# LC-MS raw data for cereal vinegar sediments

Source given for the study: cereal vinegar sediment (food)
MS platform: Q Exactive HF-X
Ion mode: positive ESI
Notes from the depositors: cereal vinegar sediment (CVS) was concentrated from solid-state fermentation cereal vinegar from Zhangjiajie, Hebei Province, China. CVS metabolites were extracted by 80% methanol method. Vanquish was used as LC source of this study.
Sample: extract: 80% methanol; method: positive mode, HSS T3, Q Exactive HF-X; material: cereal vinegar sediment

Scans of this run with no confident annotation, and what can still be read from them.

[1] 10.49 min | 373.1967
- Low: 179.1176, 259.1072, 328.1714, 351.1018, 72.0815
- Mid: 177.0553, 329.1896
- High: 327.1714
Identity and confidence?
Ion formula probably C20H30NaO5+. Another ion of the same compound would help confirm this.

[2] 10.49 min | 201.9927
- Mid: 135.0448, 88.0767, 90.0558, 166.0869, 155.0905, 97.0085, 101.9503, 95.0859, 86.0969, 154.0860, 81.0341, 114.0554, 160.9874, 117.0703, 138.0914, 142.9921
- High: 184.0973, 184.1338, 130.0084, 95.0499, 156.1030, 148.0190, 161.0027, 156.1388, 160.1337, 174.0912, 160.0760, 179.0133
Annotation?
Low-mass fragments fit 81.0341 C5H5O+.

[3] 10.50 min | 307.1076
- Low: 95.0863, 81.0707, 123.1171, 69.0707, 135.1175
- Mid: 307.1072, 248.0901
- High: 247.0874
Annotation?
Ion formula probably C18H15N2O3+. This spectrum alone may not be enough to confirm it.
Peak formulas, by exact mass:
247.0874: C16H11N2O+ (loss of C2H4O2)
307.1072: C18H15N2O3+ precursor

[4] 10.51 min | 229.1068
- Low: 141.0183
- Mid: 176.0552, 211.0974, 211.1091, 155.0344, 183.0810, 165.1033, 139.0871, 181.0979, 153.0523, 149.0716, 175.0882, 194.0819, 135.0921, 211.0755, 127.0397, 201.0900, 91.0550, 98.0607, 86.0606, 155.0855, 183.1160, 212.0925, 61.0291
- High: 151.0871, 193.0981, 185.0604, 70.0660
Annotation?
Mass differences fit H2O to 211.0974. Low-mass fragments fit 165.1033 C9H13N2O+, 151.0871 C8H11N2O+, 139.0871 C7H11N2O+, 135.0921 C8H11N2+, 127.0397 C6H7O3+, 98.0607 C5H8NO+, 91.0550 C7H7+, 86.0606 C4H8NO+, 70.0660 C4H8N+, 61.0291 C2H5O2+. Often a marker: 70.0660 (proline immonium); isomers are possible.

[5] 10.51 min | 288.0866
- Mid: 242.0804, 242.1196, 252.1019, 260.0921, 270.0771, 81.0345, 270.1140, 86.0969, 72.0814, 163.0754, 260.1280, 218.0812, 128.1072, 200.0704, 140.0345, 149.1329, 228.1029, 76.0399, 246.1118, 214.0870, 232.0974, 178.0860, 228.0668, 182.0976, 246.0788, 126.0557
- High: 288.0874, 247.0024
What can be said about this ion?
Ion formula probably C15H14NO5+.

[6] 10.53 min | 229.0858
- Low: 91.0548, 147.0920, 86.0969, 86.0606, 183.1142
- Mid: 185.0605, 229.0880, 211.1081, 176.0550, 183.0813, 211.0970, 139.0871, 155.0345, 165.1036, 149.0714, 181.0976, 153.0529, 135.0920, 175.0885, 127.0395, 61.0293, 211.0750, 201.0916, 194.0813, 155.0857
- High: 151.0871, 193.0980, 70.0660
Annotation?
Mass differences fit CH2O2 to 183.0813. Low-mass fragments fit 165.1036 C9H13N2O+, 155.0857 C12H11+, 151.0871 C8H11N2O+, 139.0871 C7H11N2O+, 135.0920 C8H11N2+, 127.0395 C6H7O3+, 70.0660 C4H8N+, 61.0293 C2H5O2+. Often a marker: 70.0660 (proline immonium); isomers are possible.

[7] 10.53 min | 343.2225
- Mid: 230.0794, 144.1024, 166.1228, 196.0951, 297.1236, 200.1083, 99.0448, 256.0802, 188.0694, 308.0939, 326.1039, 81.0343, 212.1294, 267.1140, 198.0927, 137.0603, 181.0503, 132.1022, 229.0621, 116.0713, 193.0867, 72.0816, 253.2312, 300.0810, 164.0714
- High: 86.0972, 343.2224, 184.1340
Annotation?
Ion C17H31N2O5+, likely [M+H]+ of C17H30N2O5; structure open. Class: Carboxylic acids and derivatives.
Peak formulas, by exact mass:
72.0816: C4H10N+
81.0343: C5H5O+
86.0972: C5H12N+
99.0448: C5H7O2+
116.0713: C5H10NO2+
132.1022: C6H14NO2+
137.0603: C8H9O2+
144.1024: C7H14NO2+ (loss of C10H17NO3)
164.0714: C9H10NO2+ (loss of C8H21NO3)
166.1228: C10H16NO+ (loss of C7H15NO4)
181.0503: C9H9O4+ (loss of C8H22N2O)
184.1340: C10H18NO2+ (loss of C7H13NO3)
212.1294: C11H18NO3+ (loss of C6H13NO2)
343.2224: C17H31N2O5+ precursor

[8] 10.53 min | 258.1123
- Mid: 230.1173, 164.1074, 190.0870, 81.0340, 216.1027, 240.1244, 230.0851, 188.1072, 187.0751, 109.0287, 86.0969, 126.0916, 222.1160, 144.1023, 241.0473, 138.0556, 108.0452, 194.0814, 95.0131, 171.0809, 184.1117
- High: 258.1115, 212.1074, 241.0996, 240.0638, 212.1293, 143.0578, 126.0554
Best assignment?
Ion formula C15H16NO3+; adduct and structure open.

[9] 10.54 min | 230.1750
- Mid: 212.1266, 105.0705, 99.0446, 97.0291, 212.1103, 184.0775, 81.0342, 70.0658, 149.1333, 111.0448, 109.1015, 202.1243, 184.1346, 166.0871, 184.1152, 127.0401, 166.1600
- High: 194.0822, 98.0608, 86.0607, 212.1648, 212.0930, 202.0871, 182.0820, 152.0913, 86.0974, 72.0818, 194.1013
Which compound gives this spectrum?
Ion formula C12H24NO3+; adduct and structure open.
Peak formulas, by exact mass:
70.0658: C4H8N+ (loss of C8H16O3)
72.0818: C4H10N+ (loss of C8H14O3)
81.0342: C5H5O+ (loss of C7H19NO2)
86.0607: C4H8NO+ (loss of C8H16O2)
86.0974: C5H12N+ (loss of C7H12O3)
97.0291: C5H5O2+ (loss of C7H19NO)
98.0608: C5H8NO+ (loss of C7H16O2)
99.0446: C5H7O2+ (loss of C7H17NO)
105.0705: C8H9+ (loss of C4H15NO3)
109.1015: C8H13+ (loss of C4H11NO3)
111.0448: C6H7O2+ (loss of C6H17NO)
149.1333: C11H17+ (loss of CH7NO3)
166.1600: C11H20N+ (loss of CH2O2 + H2O)
184.1346: C10H18NO2+ (loss of C2H6O)
212.1648: C12H22NO2+ (loss of H2O)

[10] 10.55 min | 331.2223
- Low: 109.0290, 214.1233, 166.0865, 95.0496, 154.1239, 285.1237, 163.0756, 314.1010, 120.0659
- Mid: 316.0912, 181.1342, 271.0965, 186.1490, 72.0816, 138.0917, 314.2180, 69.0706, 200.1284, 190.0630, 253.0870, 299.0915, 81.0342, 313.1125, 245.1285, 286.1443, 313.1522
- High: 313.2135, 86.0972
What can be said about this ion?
Ion formula probably C16H31N2O5+.
Peak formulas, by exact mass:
69.0706: C5H9+
72.0816: C4H10N+
81.0342: C5H5O+
86.0972: C5H12N+
95.0496: C6H7O+
109.0290: C6H5O2+
120.0659: C4H10NO3+
138.0917: C8H12NO+ (loss of C8H19NO4)
154.1239: C9H16NO+ (loss of C7H15NO4)
163.0756: C10H11O2+ (loss of C6H20N2O3)
166.0865: C9H12NO2+ (loss of C7H19NO3)
181.1342: C10H17N2O+ (loss of C6H14O4)
186.1490: C10H20NO2+ (loss of C6H11NO3)
200.1284: C10H18NO3+ (loss of C6H13NO2)
214.1233: C14H16NO+ (loss of C2H15NO4)
313.2135: C16H29N2O4+ (loss of H2O)

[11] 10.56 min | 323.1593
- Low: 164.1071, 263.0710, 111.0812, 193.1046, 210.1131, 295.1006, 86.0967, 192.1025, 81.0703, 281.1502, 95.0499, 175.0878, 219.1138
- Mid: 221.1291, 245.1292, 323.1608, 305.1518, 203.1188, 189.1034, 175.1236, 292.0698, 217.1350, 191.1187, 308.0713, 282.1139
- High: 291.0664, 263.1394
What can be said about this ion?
Ion formula probably C16H23N2O5+. This spectrum alone may not be enough to confirm it.
Peak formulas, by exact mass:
111.0812: C7H11O+
164.1071: C10H14NO+ (loss of C6H9NO4)
175.1236: C11H15N2+ (loss of C5H8O5)
189.1034: C11H13N2O+ (loss of C5H10O4)
191.1187: C11H15N2O+ (loss of C5H8O4)
203.1188: C12H15N2O+ (loss of C4H8O4)
210.1131: C11H16NO3+ (loss of C5H7NO2)
217.1350: C13H17N2O+ (loss of C3H6O4)
221.1291: C12H17N2O2+ (loss of C4H6O3)
245.1292: C14H17N2O2+ (loss of C2H6O3)
263.1394: C14H19N2O3+ (loss of C2H4O2)
305.1518: C16H21N2O4+ (loss of H2O)
323.1608: C16H23N2O5+ precursor

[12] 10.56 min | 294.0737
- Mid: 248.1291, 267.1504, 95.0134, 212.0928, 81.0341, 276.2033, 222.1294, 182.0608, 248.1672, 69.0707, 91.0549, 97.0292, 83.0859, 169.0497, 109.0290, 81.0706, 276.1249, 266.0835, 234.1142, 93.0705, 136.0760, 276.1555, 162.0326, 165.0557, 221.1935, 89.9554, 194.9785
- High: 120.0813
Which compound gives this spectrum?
Ion formula probably C15H13NNaO4+. Another ion of the same compound would help confirm this.
Peak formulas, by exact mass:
69.0707: C5H9+
81.0341: C5H5O+
81.0706: C6H9+
91.0549: C7H7+
93.0705: C7H9+
95.0134: C5H3O2+ (loss of C10H10NNaO2)
97.0292: C5H5O2+ (loss of C10H8NNaO2)
109.0290: C6H5O2+ (loss of C9H8NNaO2)
120.0813: C8H10N+ (loss of C7H3NaO4)
136.0760: C8H10NO+ (loss of C7H3NaO3)
165.0557: C9H9O3+ (loss of C6H4NNaO)
169.0497: C8H9O4+ (loss of C7H4NNa)
182.0608: C12H8NO+ (loss of C3H5NaO3)

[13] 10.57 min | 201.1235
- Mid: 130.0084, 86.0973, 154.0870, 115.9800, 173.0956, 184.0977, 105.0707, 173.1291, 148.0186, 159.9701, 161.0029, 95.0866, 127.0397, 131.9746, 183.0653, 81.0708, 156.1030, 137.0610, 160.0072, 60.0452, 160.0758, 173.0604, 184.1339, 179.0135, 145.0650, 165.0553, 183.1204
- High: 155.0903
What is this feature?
Ion formula probably C9H17N2O3+. Another ion of the same compound would help confirm this.

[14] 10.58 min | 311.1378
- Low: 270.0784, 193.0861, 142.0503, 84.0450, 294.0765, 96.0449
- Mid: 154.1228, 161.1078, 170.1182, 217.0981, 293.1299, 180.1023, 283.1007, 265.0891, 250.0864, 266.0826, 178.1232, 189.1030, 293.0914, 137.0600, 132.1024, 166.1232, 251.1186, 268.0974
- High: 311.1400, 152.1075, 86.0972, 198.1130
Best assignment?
Ion C18H19N2O3+, likely [M+H]+ of C18H18N2O3; structure open.
Peak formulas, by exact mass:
84.0450: C4H6NO+
86.0972: C5H12N+
96.0449: C5H6NO+
137.0600: C8H9O2+ (loss of C10H10N2O)
142.0503: C6H8NO3+ (loss of C12H11N)
152.1075: C9H14NO+ (loss of C9H5NO2)
161.1078: C10H13N2+ (loss of C8H6O3)
180.1023: C10H14NO2+ (loss of C8H5NO)
189.1030: C11H13N2O+ (loss of C7H6O2)
193.0861: C11H13O3+ (loss of C7H6N2)
217.0981: C12H13N2O2+ (loss of C6H6O)
251.1186: C16H15N2O+ (loss of C2H4O2)
266.0826: C16H12NO3+ (loss of C2H7N)
268.0974: C16H14NO3+ (loss of C2H5N)
293.1299: C18H17N2O2+ (loss of H2O)
311.1400: C18H19N2O3+ precursor

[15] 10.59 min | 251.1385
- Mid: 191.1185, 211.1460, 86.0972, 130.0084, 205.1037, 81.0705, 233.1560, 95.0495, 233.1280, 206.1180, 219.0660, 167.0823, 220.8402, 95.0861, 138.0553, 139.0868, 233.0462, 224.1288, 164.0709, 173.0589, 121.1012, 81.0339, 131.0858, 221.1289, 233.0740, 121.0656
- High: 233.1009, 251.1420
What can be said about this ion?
Mass differences fit C2H4O2 to 191.1185. Low-mass fragments fit 167.0823 C8H11N2O2+, 138.0553 C7H8NO2+, 131.0858 C10H11+, 121.1012 C9H13+, 121.0656 C8H9O+, 95.0861 C7H11+, 95.0495 C6H7O+, 86.0972 C5H12N+, 81.0705 C6H9+, 81.0339 C5H5O+. Often a marker: 86.0972 (leucine or isoleucine immonium); isomers are possible.

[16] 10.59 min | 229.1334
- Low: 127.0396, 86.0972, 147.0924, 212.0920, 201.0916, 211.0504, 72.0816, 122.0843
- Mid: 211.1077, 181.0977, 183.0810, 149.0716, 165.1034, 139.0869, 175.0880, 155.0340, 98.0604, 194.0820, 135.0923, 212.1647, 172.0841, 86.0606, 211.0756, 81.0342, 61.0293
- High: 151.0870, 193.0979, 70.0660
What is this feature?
Mass differences fit C6H6 to 151.0870. Low-mass fragments fit 165.1034 C9H13N2O+, 151.0870 C8H11N2O+, 139.0869 C7H11N2O+, 135.0923 C8H11N2+, 98.0604 C5H8NO+, 86.0606 C4H8NO+, 81.0342 C5H5O+, 70.0660 C4H8N+. Often a marker: 70.0660 (proline immonium); isomers are possible.

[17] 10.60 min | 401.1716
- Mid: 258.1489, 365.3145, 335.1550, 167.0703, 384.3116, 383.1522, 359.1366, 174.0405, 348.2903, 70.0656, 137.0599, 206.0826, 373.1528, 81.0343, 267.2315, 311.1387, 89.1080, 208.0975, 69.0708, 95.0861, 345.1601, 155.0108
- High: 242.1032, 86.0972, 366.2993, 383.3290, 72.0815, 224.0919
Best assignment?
Low-mass fragments fit 95.0861 C7H11+, 89.1080 C4H13N2+, 86.0972 C5H12N+, 81.0343 C5H5O+, 72.0815 C4H10N+, 70.0656 C4H8N+, 69.0708 C5H9+. Often a marker: 86.0972 (leucine or isoleucine immonium); isomers are possible.

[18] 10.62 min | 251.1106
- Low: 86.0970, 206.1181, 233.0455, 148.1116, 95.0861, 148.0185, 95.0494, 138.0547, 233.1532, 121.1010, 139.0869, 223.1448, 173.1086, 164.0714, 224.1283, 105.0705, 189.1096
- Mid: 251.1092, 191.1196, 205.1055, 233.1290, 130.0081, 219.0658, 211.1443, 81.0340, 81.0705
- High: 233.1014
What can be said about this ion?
Ion formula probably C13H16NO4+. What was isolated is the M+1 isotope of that ion.

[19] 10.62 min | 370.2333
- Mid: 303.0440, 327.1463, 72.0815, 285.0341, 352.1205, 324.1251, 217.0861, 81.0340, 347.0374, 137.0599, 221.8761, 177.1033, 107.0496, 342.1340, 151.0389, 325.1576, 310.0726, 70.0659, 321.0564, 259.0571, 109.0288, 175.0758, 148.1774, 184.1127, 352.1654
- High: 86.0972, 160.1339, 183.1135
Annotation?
Ion formula probably C18H32N3O5+.
Peak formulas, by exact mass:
70.0659: C4H8N+
72.0815: C4H10N+
81.0340: C5H5O+
86.0972: C5H12N+
107.0496: C7H7O+
109.0288: C6H5O2+
137.0599: C8H9O2+
151.0389: C8H7O3+
160.1339: C8H18NO2+
175.0758: C11H11O2+ (loss of C7H21N3O3)
177.1033: C10H13N2O+ (loss of C8H19NO4)
183.1135: C9H15N2O2+ (loss of C9H17NO3)
184.1127: C13H14N+ (loss of C5H18N2O5)
